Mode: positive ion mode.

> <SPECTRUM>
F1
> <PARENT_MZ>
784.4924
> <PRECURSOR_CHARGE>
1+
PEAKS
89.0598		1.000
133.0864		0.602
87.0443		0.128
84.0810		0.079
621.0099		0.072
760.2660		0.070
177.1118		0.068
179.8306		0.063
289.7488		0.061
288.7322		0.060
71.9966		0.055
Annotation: [M+NH4]+ of C34H70O18, probably HO-PEG17-OH, OCCOCCOCCOCCOCCOCCOCCOCCOCCOCCOCCOCCOCCOCCOCCOCCOCCO. Eluted at 3.3 min.
Possible structures for C34H70O18 [M+NH4]+ (probability): HO-PEG17-OH, OCCOCCOCCOCCOCCOCCOCCOCCOCCOCCOCCOCCOCCOCCOCCOCCOCCO (85%); none of these (15%)

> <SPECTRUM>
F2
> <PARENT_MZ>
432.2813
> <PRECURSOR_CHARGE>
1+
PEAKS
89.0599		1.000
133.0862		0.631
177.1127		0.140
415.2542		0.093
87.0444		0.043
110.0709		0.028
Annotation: [M+NH4]+ of C18H38O10, probably Nonaethylene glycol, OCCOCCOCCOCCOCCOCCOCCOCCOCCO. Likely class: Organooxygen compounds. Eluted at 2.6 min.
Possible structures for C18H38O10 [M+NH4]+ (probability): Nonaethylene glycol, OCCOCCOCCOCCOCCOCCOCCOCCOCCO (88%); none of these (12%)

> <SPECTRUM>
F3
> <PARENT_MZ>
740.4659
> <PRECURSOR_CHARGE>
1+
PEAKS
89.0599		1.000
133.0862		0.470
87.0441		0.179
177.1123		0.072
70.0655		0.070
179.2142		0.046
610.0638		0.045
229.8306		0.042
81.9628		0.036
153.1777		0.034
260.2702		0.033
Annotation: [M+NH4]+ of C32H66O17, probably HO-PEG16-OH, OCCOCCOCCOCCOCCOCCOCCOCCOCCOCCOCCOCCOCCOCCOCCOCCO. Eluted at 3.2 min.
Possible structures for C32H66O17 [M+NH4]+ (probability): HO-PEG16-OH, OCCOCCOCCOCCOCCOCCOCCOCCOCCOCCOCCOCCOCCOCCOCCOCCO (82%); none of these (18%)

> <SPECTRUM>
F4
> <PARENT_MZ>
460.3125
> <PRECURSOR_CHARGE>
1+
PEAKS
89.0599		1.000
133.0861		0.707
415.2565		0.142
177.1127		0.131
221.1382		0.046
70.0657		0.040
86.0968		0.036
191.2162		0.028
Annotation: Tentatively PEG-10EO, CCOCCOCCOCCOCCOCCOCCOCCOCCOCCO (C20H42O10, [M+NH4]+). Eluted at 2.6 min.
Possible structures for C20H42O10 [M+NH4]+ (probability): PEG-10EO, CCOCCOCCOCCOCCOCCOCCOCCOCCOCCO (53%); none of these (47%)

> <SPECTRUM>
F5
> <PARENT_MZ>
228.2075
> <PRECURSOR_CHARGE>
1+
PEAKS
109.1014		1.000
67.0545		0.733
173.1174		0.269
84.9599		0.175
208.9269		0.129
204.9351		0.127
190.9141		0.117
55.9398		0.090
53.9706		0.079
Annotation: Small ions: 109.1014 C8H13+, 67.0545 C5H7+. Eluted at 3.3 min.

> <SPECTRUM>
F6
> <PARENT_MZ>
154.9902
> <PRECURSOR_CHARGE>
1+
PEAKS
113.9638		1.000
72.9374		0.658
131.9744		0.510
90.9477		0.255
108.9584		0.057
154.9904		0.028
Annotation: Reads as inorganic or metal-containing ion. Eluted at 3.8 min.

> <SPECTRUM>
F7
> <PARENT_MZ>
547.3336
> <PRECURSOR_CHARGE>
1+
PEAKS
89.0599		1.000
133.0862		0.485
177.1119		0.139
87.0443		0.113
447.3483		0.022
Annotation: Tentatively dodecaethylene glycol, OCCOCCOCCOCCOCCOCCOCCOCCOCCOCCOCCOCCO (C24H50O13, [M+H]+). Eluted at 2.9 min.
Possible structures for C24H50O13 [M+H]+ (probability): dodecaethylene glycol, OCCOCCOCCOCCOCCOCCOCCOCCOCCOCCOCCOCCO (62%); none of these (38%)

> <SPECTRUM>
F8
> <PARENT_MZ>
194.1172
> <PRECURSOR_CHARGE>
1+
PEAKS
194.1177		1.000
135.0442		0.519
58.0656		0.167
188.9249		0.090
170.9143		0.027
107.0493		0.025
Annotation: Losses from the precursor: C3H9N to 135.0442. Tentatively (4-carboxyphenyl)methyl-trimethylazanium, C[N+](C)(C)Cc1ccc(C(=O)O)cc1 (C11H16NO2, [M]+). Eluted at 2.6 min.
Possible structures for C11H16NO2 [M]+ (probability): (4-carboxyphenyl)methyl-trimethylazanium, C[N+](C)(C)Cc1ccc(C(=O)O)cc1 (57%); (3-carboxyphenyl)methyl-trimethylazanium, C[N+](C)(C)Cc1cccc(C(=O)O)c1 (6%); none of these (37%)

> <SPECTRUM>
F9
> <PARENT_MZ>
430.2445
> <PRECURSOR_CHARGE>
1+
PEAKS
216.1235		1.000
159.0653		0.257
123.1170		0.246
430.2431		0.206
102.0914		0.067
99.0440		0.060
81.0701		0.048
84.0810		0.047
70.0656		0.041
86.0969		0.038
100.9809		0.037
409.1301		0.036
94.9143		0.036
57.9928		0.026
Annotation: [M+H]+ of C21H35NO8, probably COC(=O)CCC(=O)OCCN1C(C)(C)CC(OC(=O)CCC(=O)OC)CC1(C)C. Eluted at 3.0 min.
Possible structures for C21H35NO8 [M+H]+ (probability): COC(=O)CCC(=O)OCCN1C(C)(C)CC(OC(=O)CCC(=O)OC)CC1(C)C (76%); none of these (24%)

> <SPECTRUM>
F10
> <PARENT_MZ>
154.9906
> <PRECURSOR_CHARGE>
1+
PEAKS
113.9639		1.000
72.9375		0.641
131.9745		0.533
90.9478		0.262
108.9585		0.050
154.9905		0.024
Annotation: Reads as inorganic or metal-containing ion. Eluted at 2.7 min.

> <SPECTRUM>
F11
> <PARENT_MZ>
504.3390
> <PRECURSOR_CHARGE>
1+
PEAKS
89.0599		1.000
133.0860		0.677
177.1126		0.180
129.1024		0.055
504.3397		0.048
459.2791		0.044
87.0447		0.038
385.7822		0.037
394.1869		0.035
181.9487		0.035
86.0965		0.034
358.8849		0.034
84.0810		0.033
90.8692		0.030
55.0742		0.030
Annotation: Tentatively CCOCCOCCOCCOCCOCCOCCOCCOCCOCCOCCO (C22H46O11, [M+NH4]+). Eluted at 2.7 min.
Possible structures for C22H46O11 [M+NH4]+ (probability): CCOCCOCCOCCOCCOCCOCCOCCOCCOCCOCCO (62%); OCCOCCOCCOCCOCCCCOCCOCCOCCOCCOCCO (3%); none of these (35%)

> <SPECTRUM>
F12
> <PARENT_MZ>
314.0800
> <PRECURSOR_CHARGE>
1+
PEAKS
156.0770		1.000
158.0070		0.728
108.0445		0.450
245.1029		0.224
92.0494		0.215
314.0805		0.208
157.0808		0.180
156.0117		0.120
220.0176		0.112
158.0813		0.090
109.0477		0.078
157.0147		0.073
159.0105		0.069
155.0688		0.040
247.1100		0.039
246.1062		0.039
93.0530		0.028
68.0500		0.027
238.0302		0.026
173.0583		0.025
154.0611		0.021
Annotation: Small ions: 156.0770 C6H10N3O2+, 108.0445 C6H6NO+, 92.0494 C6H6N+. Eluted at 3.6 min.

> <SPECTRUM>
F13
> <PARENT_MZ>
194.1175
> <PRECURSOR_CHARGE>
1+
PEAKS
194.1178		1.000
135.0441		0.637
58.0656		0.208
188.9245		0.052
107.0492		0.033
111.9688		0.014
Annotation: Losses from the precursor: C3H9N to 135.0441. Tentatively (4-carboxyphenyl)methyl-trimethylazanium, C[N+](C)(C)Cc1ccc(C(=O)O)cc1 (C11H16NO2, [M]+). Eluted at 3.6 min.
Possible structures for C11H16NO2 [M]+ (probability): (4-carboxyphenyl)methyl-trimethylazanium, C[N+](C)(C)Cc1ccc(C(=O)O)cc1 (58%); (3-carboxyphenyl)methyl-trimethylazanium, C[N+](C)(C)Cc1cccc(C(=O)O)c1 (6%); none of these (36%)

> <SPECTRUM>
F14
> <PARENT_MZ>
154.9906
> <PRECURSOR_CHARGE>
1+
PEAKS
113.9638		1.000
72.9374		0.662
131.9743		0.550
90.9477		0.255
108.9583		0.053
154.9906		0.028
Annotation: Reads as inorganic or metal-containing ion. Eluted at 3.2 min.

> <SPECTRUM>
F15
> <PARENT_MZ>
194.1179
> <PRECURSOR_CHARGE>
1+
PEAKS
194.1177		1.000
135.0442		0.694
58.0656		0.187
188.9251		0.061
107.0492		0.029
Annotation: Losses from the precursor: C3H9N to 135.0442. Tentatively (4-carboxyphenyl)methyl-trimethylazanium, C[N+](C)(C)Cc1ccc(C(=O)O)cc1 (C11H16NO2, [M]+). Eluted at 3.1 min.
Possible structures for C11H16NO2 [M]+ (probability): (4-carboxyphenyl)methyl-trimethylazanium, C[N+](C)(C)Cc1ccc(C(=O)O)cc1 (58%); (3-carboxyphenyl)methyl-trimethylazanium, C[N+](C)(C)Cc1cccc(C(=O)O)c1 (6%); none of these (36%)

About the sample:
Organism or sample type: Mus musculus
Mass spectrometer: Q Exactive
Run details: material: esophagus; method: reverse phase C18, positive ESI, Q Exactive; extract: methanol-water (1:1)
Title: ABX 3D Mouse Plates 1-16
MassIVE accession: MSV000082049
